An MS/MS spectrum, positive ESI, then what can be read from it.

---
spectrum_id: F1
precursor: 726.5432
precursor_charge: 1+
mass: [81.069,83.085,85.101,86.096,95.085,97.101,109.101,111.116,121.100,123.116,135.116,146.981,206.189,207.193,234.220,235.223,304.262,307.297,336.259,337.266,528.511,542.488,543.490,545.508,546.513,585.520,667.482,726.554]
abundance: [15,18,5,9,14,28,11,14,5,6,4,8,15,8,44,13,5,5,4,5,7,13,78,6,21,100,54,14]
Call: Losses from the precursor: C2H8NO4P to 585.520. Ion C41H77NO7P+, likely [M+H]+ of C41H76NO7P; structure open. Class: Glycerophospholipids. Confidence 0.77. RT 11.1 min. Energy setting: 27.

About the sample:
Organism or sample type: Helicoverpa armigera
Mass spectrometer: Thermo Fusion Tribrid Orbitrap
Study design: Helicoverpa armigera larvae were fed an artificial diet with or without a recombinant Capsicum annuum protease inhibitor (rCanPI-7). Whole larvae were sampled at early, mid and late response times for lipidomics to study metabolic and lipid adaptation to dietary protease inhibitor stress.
Run details: medium: artificial diet; material: whole larvae; time: early response (0.5-6 h); treatment: artificial diet with rCanPI-7 protease inhibitor; method: positive mode
Study: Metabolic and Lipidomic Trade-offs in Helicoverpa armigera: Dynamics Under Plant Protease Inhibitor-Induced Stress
